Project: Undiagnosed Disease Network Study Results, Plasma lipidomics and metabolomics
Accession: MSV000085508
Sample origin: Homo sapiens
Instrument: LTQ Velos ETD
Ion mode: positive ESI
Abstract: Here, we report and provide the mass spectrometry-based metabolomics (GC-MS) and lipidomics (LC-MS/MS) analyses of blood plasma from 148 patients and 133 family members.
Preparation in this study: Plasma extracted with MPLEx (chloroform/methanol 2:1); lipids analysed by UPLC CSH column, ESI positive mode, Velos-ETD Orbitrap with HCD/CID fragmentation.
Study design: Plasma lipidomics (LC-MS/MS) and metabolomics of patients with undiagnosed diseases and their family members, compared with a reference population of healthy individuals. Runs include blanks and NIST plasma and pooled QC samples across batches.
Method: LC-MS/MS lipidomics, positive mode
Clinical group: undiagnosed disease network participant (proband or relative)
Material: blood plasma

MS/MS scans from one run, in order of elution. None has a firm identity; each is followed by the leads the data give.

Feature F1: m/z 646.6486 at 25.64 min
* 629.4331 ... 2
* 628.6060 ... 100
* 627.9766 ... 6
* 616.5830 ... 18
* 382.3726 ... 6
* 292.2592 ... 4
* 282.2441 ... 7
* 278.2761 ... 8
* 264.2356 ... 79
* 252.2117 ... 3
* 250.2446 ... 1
Best ion formula, uncertain: C43H84NO2+. This scan alone may not settle the call. Much of the strong signal is not assigned to this ion.

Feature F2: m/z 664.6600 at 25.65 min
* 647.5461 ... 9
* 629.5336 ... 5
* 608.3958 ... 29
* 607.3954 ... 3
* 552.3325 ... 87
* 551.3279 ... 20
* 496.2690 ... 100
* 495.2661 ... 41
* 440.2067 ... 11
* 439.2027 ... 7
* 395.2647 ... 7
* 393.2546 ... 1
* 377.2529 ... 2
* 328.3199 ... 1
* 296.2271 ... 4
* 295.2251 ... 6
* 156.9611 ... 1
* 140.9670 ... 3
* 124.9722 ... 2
Best ion formula, uncertain: C43H86NO3+. Much of the strong signal is not assigned to this ion.

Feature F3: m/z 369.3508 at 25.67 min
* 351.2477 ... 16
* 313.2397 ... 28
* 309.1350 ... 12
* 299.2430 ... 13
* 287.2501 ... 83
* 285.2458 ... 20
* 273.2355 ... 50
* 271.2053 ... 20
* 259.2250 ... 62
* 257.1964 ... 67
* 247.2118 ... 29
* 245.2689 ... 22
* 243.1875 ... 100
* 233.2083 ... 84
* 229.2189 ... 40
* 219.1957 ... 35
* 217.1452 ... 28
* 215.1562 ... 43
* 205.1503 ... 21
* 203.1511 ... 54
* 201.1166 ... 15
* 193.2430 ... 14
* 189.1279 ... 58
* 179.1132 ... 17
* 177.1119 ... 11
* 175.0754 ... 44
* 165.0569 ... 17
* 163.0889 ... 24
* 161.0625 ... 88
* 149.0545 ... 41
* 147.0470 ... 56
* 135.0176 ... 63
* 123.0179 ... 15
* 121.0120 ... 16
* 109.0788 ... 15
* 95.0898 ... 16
Composition C27H45+; not identified further. This scan alone may not settle the call. Much of the strong signal is not assigned to this ion.

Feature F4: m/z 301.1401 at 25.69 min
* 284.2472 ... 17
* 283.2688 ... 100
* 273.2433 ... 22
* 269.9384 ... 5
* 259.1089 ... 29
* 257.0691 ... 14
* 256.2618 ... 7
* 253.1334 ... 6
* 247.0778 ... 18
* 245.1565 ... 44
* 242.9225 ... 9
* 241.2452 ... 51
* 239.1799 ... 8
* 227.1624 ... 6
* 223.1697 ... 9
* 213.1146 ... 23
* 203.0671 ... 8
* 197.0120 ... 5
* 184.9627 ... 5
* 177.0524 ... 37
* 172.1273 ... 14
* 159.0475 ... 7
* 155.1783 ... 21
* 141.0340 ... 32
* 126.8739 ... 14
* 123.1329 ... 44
Best ion formula, uncertain: C16H22NaO4+. This scan alone may not settle the call.

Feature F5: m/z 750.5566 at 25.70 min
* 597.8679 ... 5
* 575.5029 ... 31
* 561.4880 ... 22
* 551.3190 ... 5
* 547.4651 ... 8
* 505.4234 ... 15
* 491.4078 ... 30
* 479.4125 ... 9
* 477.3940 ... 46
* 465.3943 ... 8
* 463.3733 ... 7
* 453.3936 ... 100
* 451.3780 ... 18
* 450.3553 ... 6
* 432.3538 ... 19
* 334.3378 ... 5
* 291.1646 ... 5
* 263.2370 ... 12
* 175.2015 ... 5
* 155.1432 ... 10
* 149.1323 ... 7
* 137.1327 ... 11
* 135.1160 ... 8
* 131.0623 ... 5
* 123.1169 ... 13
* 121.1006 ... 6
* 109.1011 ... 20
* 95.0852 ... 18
Fragments with one fitting formula: 155.1432 C10H19O+, 149.1323 C11H17+, 137.1327 C10H17+, 123.1169 C9H15+, 121.1006 C9H13+, 109.1011 C8H13+, 95.0852 C7H11+. No confident formula. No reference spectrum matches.

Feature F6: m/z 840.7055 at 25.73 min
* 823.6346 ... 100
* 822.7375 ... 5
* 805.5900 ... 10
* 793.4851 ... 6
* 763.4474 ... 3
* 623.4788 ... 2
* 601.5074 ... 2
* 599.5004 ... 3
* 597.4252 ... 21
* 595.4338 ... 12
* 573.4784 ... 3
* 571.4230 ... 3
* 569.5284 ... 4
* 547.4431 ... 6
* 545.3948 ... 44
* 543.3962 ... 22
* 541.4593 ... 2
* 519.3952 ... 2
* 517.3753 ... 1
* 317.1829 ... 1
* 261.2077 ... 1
Best ion formula, uncertain: C53H94NO6+. Much of the strong signal is not assigned to this ion.

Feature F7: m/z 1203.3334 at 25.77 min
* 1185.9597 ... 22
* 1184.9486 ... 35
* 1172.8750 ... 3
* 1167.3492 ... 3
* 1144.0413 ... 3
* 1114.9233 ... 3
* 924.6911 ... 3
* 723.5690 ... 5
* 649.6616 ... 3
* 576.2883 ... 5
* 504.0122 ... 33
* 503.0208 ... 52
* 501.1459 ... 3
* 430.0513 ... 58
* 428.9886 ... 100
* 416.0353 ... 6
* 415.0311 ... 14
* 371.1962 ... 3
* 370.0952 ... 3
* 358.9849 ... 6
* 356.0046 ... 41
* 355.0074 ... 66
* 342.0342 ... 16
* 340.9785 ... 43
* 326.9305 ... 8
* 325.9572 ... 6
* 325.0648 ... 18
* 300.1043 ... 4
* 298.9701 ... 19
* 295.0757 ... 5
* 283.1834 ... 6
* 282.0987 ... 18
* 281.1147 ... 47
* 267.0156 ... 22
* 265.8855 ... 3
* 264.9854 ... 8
Likely siloxane background ion. This scan alone may not settle the call.

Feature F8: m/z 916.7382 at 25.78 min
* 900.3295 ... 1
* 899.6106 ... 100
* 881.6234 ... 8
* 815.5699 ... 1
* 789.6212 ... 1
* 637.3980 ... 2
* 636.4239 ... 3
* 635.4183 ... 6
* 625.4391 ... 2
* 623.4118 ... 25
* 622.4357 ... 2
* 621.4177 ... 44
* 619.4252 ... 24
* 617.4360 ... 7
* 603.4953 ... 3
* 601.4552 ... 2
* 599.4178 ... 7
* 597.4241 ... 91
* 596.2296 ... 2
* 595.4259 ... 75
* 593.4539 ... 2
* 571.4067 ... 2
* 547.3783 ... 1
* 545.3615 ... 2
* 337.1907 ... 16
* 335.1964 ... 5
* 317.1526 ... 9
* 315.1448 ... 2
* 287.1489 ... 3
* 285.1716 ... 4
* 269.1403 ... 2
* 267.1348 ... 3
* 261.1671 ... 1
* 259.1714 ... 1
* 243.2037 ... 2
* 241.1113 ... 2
Best ion formula, uncertain: C59H98NO6+. Much of the strong signal is not assigned to this ion.

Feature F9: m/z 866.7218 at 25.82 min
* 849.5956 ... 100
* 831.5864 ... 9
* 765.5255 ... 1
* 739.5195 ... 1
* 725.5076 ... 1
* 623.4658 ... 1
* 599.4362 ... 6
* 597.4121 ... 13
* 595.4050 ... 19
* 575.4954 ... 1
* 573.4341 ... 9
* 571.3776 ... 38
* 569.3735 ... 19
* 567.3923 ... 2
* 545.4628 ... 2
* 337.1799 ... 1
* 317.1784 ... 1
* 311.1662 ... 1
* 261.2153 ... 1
Best ion formula, uncertain: C55H96NO6+. Much of the strong signal is not assigned to this ion.

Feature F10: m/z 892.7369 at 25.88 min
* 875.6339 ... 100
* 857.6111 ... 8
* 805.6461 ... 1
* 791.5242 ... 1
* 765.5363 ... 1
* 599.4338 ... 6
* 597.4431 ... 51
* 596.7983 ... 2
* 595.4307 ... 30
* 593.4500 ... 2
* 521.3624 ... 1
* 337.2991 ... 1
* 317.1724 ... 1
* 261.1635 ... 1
Best ion formula, uncertain: C57H98NO6+. Much of the strong signal is not assigned to this ion.

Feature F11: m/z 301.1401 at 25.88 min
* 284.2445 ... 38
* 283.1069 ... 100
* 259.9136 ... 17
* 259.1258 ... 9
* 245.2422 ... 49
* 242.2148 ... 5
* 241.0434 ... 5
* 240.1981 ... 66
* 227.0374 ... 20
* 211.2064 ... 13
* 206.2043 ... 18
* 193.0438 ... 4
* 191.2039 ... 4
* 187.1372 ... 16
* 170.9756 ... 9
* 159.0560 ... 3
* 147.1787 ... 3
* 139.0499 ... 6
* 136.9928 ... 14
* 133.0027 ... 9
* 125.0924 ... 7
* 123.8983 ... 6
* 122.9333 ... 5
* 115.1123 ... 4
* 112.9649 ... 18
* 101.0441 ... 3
Best ion formula, uncertain: C16H22NaO4+. This scan alone may not settle the call.

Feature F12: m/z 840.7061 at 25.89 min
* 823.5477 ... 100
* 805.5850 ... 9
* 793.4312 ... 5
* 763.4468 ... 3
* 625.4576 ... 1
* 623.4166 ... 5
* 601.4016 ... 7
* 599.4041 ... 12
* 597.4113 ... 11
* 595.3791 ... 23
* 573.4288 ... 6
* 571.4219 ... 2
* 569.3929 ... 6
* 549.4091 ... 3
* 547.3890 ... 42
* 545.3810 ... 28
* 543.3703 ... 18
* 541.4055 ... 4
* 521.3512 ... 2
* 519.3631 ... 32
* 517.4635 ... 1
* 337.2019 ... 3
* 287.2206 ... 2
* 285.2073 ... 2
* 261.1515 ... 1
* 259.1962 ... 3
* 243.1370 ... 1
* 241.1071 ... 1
Best ion formula, uncertain: C53H94NO6+. This scan alone may not settle the call. Much of the strong signal is not assigned to this ion.

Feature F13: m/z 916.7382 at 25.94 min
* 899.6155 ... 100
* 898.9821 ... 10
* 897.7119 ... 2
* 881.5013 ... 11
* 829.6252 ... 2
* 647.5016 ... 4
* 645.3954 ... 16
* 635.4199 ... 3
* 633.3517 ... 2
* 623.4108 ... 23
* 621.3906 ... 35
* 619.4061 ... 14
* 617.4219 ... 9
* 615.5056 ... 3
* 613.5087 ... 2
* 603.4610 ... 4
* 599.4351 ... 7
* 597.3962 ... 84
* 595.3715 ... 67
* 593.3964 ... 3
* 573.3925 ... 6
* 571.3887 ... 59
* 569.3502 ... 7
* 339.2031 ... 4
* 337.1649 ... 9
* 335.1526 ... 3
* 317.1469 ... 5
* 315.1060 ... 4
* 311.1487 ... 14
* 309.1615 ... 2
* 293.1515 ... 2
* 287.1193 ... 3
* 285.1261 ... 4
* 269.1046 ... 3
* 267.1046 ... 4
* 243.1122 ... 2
Best ion formula, uncertain: C59H98NO6+. Much of the strong signal is not assigned to this ion.

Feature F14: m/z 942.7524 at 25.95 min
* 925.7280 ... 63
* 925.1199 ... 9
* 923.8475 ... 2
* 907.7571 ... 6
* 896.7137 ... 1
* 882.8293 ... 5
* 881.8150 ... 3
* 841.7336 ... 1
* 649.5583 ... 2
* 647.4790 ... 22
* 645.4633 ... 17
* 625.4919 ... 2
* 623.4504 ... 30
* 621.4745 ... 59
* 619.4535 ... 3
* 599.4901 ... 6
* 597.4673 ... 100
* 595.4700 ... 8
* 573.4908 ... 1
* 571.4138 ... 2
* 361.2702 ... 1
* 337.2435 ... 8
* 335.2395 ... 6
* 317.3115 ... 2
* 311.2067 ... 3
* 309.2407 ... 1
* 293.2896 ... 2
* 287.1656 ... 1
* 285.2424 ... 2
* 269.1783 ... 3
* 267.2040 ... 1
Best ion formula, uncertain: C61H100NO6+.
Fragment ions: 595.4700: C39H63O4+ | 597.4673: C42H61O2+ | 621.4745: C40H63NO4+• | 925.7280: C61H97O6+ (loss of NH3)

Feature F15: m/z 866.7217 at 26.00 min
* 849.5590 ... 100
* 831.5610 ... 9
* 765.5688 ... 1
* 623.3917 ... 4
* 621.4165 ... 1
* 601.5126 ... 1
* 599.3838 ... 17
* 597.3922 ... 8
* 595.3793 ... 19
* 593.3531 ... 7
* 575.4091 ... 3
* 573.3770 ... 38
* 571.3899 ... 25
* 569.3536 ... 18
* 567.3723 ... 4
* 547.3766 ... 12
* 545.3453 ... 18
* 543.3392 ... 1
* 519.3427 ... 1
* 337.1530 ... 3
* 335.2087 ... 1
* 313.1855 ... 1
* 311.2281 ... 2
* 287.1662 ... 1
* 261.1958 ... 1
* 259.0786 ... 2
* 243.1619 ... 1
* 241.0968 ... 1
Best ion formula, uncertain: C55H96NO6+. Much of the strong signal is not assigned to this ion.

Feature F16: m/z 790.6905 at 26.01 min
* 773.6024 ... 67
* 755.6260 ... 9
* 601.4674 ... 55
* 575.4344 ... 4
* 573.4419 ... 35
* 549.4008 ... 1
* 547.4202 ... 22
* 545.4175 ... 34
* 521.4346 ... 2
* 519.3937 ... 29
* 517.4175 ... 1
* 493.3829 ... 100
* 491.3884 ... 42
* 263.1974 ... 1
Composition C49H92NO6+; not identified further. This scan alone may not settle the call. Much of the strong signal is not assigned to this ion.
